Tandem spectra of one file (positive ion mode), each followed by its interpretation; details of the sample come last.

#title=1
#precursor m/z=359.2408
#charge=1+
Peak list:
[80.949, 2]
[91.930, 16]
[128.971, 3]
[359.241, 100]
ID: Ion formula C17H36NaO6+; adduct and structure open. This ion alone may not settle the call. tR 12.6 min.

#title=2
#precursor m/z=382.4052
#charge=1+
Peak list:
[53.893, 1]
[56.050, 1] [C3H6N+]
[57.071, 3] [C4H9+]
[59.061, 3]
[71.086, 2] [C5H11+]
[74.061, 21] [C3H8NO+]
[81.071, 1] [C6H9+]
[85.102, 1] [C6H13+]
[87.044, 1]
[91.932, 4]
[125.989, 1]
[163.797, 1]
[342.235, 1]
[382.405, 100] [precursor]
ID: Best ion formula, uncertain: C25H52NO+. tR 12.7 min.
Candidates for C25H51NO [M+H]+, with the chance of each: N-docosylpropanamide, CCCCCCCCCCCCCCCCCCCCCCNC(=O)CC, p=0.36 | none of these, p=0.64

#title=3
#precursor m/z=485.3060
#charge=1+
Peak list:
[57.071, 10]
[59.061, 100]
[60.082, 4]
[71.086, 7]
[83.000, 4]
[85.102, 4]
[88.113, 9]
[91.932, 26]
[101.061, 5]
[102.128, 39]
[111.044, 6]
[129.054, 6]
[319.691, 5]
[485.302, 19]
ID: Low-mass fragments fit 102.128 C6H16N+, 88.113 C5H14N+, 71.086 C5H11+, 59.061 C2H7N2+, 57.071 C4H9+. Tentative formulas, best first: C25H45N2O5S+ (84% of fragment height). tR 12.7 min.

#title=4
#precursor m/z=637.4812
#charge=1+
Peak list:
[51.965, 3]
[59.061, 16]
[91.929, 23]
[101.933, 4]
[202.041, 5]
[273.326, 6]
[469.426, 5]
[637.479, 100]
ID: Ion formula C39H66NaO5+; adduct and structure open. This ion alone may not settle the call. tR 12.7 min.

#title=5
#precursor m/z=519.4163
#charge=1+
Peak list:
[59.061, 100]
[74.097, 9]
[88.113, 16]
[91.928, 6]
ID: Tentative formulas, best first: C31H55N2O4+ (82% of fragment height). If right, neutral C31H54N2O4, [M+H]+. If C31H55N2O4+: assigned ions: 88.113 C5H14N+, 74.097 C4H12N+, 59.061 C2H7N2+. tR 12.7 min.

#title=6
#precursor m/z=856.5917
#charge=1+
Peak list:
[67.055, 5] [C5H7+]
[71.074, 5]
[81.071, 5] [C6H9+]
[86.097, 42] [C5H12N+]
[91.929, 8]
[125.000, 13] [C2H6O4P+]
[146.982, 41]
[184.074, 100] [C5H15NO4P+]
[185.077, 7]
[673.514, 11]
[674.519, 5]
[797.511, 15] [C47H74O8P+ loss of C3H9N]
[856.582, 40] [precursor]
ID: Probably PC 42:9, C50H82NO8P, as [M+H]+. A better scan would help confirm this. tR 12.7 min.

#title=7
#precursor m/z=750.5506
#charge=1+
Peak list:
[57.071, 11] [C4H9+]
[59.061, 16]
[67.055, 9] [C5H7+]
[69.071, 4]
[71.086, 10] [C5H11+]
[79.055, 4] [C6H7+]
[81.071, 4] [C6H9+]
[85.102, 5] [C6H13+]
[88.113, 100] [C5H14N+]
[91.055, 9] [C7H7+]
[91.931, 21]
[93.070, 5] [C7H9+]
[95.086, 4] [C7H11+]
[102.129, 4] [C6H16N+]
[119.086, 3]
[121.102, 4]
[361.274, 20] [C23H37O3+]
[387.290, 15] [C25H39O3+]
[390.277, 10] [C20H41NO4P+]
[609.526, 19]
[610.535, 7] [C37H73NO3P+]
ID: A weak lead: PE O-38:6, C43H76NO7P, [M+H]+. A better scan would help confirm this. tR 12.7 min.

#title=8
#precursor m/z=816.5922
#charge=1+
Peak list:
[57.071, 4]
[69.071, 7] [C5H9+]
[83.086, 6] [C6H11+]
[86.097, 26] [C5H12N+]
[97.102, 4] [C7H13+]
[125.000, 8]
[146.982, 11] [C2H5NaO4P+]
[184.074, 100]
[185.077, 5]
[757.512, 7]
[758.572, 16]
[759.571, 4]
[816.588, 15] [precursor]
ID: Best ion formula, uncertain: C46H84NNaO7P+. Class: Glycerophospholipids. tR 12.8 min.

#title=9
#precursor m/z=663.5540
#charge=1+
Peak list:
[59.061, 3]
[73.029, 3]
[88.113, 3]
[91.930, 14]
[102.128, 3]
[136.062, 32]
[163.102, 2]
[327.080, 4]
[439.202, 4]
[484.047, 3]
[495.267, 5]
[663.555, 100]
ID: Low-mass fragments fit 102.128 C6H16N+, 88.113 C5H14N+, 73.029 C3H5O2+, 59.061 C2H7N2+. tR 12.8 min.

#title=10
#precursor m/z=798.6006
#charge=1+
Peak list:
[59.061, 6]
[60.082, 4] [C3H10N+]
[86.097, 17] [C5H12N+]
[125.000, 11] [C2H6O4P+]
[184.074, 100] [C5H15NO4P+]
[185.077, 9]
[186.078, 4]
[798.602, 7] [precursor]
ID: Best ion formula, uncertain: C45H85NO8P+. Class: Glycerophospholipids. tR 12.8 min.

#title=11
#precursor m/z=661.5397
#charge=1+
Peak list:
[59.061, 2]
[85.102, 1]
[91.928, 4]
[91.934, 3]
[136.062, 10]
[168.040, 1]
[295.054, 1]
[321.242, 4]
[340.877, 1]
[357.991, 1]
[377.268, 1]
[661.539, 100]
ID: Best ion formula, uncertain: C39H74NaO6+. tR 12.8 min.

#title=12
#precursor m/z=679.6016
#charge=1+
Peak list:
[59.061, 10] [C2H7N2+]
[69.071, 4]
[70.066, 19] [C4H8N+]
[83.086, 5] [C6H11+]
[84.082, 56] [C5H10N+]
[91.932, 19]
[112.076, 5] [C6H10NO+]
[116.071, 20] [C5H10NO2+]
[129.103, 100] [C6H13N2O+]
[131.082, 15] [C5H11N2O2+]
[147.113, 5] [C6H15N2O2+]
[173.093, 3]
[347.308, 3]
[352.285, 11] [C21H38NO3+]
[365.317, 10] [C22H41N2O2+]
[367.294, 4]
[383.328, 14] [C22H43N2O3+]
[401.339, 4]
[495.265, 4]
[679.599, 79] [precursor]
ID: Best ion formula, uncertain: C41H79N2O5+. Class: Carboxylic acids and derivatives. A better scan would help confirm this. tR 12.9 min.
Candidates for C41H78N2O5 [M+H]+, with the chance of each: CCCCCCCCCC=CCCCCCCCC(=O)OC(CCCCCCCC)CCCCCCCC(=O)NC(CCCN)C(=O)O, p=0.08 | CCCCCCCCC=CCCCCCCCC(=O)OC(CCCCCCCCCCCCCCC)CC(=O)NC(CCCN)C(=O)O (in silico), p=0.04 | none of these, p=0.88

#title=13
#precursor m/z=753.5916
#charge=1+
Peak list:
[57.071, 11] [C4H9+]
[59.061, 19] [C2H7N2+]
[67.055, 5] [C5H7+]
[69.071, 19] [C5H9+]
[71.074, 6]
[71.086, 4] [C5H11+]
[81.071, 5] [C6H9+]
[83.086, 12] [C6H11+]
[85.102, 5] [C6H13+]
[86.097, 57] [C5H12N+]
[88.113, 5] [C5H14N+]
[91.929, 4]
[97.102, 6] [C7H13+]
[104.108, 19] [C5H14NO+]
[111.117, 4] [C8H15+]
[146.982, 56] [C2H5NaO4P+]
[217.016, 3]
[570.439, 5]
[570.523, 76]
[571.526, 21]
[587.829, 3]
[611.544, 27]
[612.548, 29]
[613.551, 4]
[694.516, 50] [C38H74NNaO6P+ loss of C3H9N]
[695.514, 16] [C37H73N2NaO6P+ loss of C4H10]
[739.567, 4]
[753.590, 100] [precursor]
ID: Probably SM 36:1;O2, C41H83N2O6P, as [M+Na]+. tR 12.9 min.

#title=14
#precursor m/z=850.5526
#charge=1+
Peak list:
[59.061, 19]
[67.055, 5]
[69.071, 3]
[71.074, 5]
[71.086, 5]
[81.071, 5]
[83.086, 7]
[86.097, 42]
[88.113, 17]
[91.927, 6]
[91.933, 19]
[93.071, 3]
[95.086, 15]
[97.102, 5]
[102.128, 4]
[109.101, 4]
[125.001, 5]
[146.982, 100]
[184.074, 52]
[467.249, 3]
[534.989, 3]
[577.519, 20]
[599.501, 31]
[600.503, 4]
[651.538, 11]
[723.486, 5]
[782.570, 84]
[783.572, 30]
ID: Low-mass fragments fit 95.086 C7H11+, 88.113 C5H14N+, 86.097 C5H12N+, 83.086 C6H11+, 71.086 C5H11+, 67.055 C5H7+, 59.061 C2H7N2+. tR 12.9 min.

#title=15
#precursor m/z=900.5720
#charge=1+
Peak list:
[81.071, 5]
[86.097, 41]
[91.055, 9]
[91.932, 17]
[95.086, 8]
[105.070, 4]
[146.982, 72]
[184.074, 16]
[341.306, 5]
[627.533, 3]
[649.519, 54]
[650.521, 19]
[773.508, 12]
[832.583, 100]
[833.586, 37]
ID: Low-mass fragments fit 95.086 C7H11+, 91.055 C7H7+, 86.097 C5H12N+. tR 12.9 min.

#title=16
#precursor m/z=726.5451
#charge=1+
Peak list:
[57.071, 24] [C4H9+]
[59.061, 12]
[67.055, 4] [C5H7+]
[69.071, 9] [C5H9+]
[71.086, 25] [C5H11+]
[81.071, 4] [C6H9+]
[85.102, 15] [C6H13+]
[88.113, 100] [C5H14N+]
[91.930, 21]
[93.071, 3]
[95.086, 9] [C7H11+]
[97.102, 3]
[119.086, 4]
[337.274, 21] [C21H37O3+]
[390.279, 12]
[585.527, 45] [C39H69O3+]
[586.531, 9]
[726.552, 4] [precursor]
ID: Probably PE O-36:4, C41H76NO7P, as [M+H]+. tR 12.9 min.

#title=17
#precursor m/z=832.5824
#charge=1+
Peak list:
[67.055, 9] [C5H7+]
[69.071, 5] [C5H9+]
[71.074, 9]
[71.086, 8] [C5H11+]
[79.055, 6] [C6H7+]
[81.071, 7] [C6H9+]
[85.102, 5] [C6H13+]
[86.097, 62] [C5H12N+]
[91.055, 10] [C7H7+]
[93.071, 4] [C7H9+]
[95.086, 11] [C7H11+]
[97.102, 4]
[105.071, 6] [C8H9+]
[109.102, 3]
[119.086, 6] [C9H11+]
[133.102, 4]
[146.982, 100] [C2H5NaO4P+]
[184.074, 7]
[341.306, 10] [C21H41O3+]
[489.241, 4] [C25H39NaO6P+]
[649.518, 36]
[650.523, 13]
[773.511, 26] [C43H75NaO8P+ loss of C3H9N]
[774.514, 10]
[832.584, 76] [precursor]
ID: Best ion formula, uncertain: C46H84NNaO8P+. Class: Glycerophospholipids. tR 12.9 min.

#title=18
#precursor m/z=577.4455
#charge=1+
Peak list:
[52.967, 3]
[59.061, 12]
[65.933, 3]
[71.086, 5] [C5H11+]
[81.071, 15] [C6H9+]
[85.102, 6] [C6H13+]
[88.113, 5]
[91.930, 21]
[95.086, 13] [C7H11+]
[102.128, 4]
[117.971, 3]
[155.143, 6] [C10H19O+]
[383.315, 18] [C21H44NaO4+]
[577.445, 100] [precursor]
ID: Ion formula C33H62NaO6+; adduct and structure open. Class: Glycerolipids. A better scan would help confirm this. tR 12.9 min.

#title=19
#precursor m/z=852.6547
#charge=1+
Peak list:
[86.097, 19] [C5H12N+]
[125.000, 8] [C2H6O4P+]
[146.982, 11]
[184.074, 100] [C5H15NO4P+]
[783.572, 9]
[784.573, 4]
[794.602, 13]
[795.603, 4]
ID: Best ion formula, uncertain: C49H91NO8P+. tR 12.9 min.

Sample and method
Source: Homo sapiens
Acquired on: Q-Exactive
Preparation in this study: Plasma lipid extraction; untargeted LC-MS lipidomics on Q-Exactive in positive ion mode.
Material: plasma
Method: positive mode LC-MS, Q-Exactive
Clinical group: normal control
Title: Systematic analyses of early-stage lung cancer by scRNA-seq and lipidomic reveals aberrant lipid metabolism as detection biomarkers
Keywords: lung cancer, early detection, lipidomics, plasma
